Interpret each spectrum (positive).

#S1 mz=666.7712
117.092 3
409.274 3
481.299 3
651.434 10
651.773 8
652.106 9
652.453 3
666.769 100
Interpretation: Likely inorganic or metal-containing ion. This scan alone may not settle the call. RT = 702 s

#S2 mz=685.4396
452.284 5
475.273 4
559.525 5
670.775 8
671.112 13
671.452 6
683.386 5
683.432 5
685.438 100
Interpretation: Tentative composition C42H63NaO4P+. This ion alone may not settle the call. RT = 717 s

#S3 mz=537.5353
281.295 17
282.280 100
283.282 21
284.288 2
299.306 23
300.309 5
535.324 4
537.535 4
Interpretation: Tentatively N-[2-(hexadecanoylamino)ethyl]hexadecanamide, CCCCCCCCCCCCCCCC(=O)NCCNC(=O)CCCCCCCCCCCCCCC or a related isomer (C34H68N2O2, [M+H]+). Class: Fatty Acyls. RT = 718 s.
Assigned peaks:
  281.295 C18H37N2+
  282.280 C18H36NO+
  299.306 C18H39N2O+
  537.535 precursor
Candidates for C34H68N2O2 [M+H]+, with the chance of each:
  N-[2-(hexadecanoylamino)ethyl]hexadecanamide, CCCCCCCCCCCCCCCC(=O)NCCNC(=O)CCCCCCCCCCCCCCC 0.68
  not listed 0.32

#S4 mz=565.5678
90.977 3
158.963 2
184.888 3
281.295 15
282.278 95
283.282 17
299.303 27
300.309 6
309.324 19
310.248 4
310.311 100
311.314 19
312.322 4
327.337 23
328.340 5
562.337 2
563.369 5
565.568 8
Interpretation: [M+H]+ of C36H72N2O2; probably N-[2-(hexadecanoylamino)ethyl]octadecanamide, CCCCCCCCCCCCCCCCCC(=O)NCCNC(=O)CCCCCCCCCCCCCCC or a near isomer. Class: Fatty Acyls. This scan alone may not settle the call. RT = 786 s.
Assigned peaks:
  281.295 C18H37N2+
  282.278 C18H36NO+
  310.311 C20H40NO+
  327.337 C20H43N2O+
  565.568 precursor
Candidates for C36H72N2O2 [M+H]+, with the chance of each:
  N-[2-(hexadecanoylamino)ethyl]octadecanamide, CCCCCCCCCCCCCCCCCC(=O)NCCNC(=O)CCCCCCCCCCCCCCC 0.71
  not listed 0.29

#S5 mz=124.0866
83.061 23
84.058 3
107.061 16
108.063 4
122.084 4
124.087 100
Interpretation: Composition C6H10N3+; not identified further. This scan alone may not settle the call. RT = 788 s

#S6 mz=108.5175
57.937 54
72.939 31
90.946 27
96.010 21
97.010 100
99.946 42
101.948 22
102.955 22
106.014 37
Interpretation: Likely inorganic or metal-containing ion. This scan alone may not settle the call. RT = 793 s

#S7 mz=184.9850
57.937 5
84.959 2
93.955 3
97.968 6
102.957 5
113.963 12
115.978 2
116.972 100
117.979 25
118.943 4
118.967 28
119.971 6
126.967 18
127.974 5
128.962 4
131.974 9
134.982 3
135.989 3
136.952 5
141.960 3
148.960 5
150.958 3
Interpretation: Likely inorganic or metal-containing ion. RT = 794 s

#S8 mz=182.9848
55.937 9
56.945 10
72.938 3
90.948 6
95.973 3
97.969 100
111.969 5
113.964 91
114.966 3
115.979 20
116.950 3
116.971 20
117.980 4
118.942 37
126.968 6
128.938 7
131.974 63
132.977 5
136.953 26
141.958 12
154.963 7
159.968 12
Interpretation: Likely inorganic or metal-containing ion. RT = 806 s

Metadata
Source given for the study: food metagenome
Mass spectrometer: maXis
Study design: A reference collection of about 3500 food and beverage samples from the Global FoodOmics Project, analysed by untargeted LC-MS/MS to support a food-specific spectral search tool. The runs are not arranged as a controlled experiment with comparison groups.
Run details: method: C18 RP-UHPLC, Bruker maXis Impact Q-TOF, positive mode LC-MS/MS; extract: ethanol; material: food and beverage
Study: Global Foodomics dataset 3500
Tags: food
Accession: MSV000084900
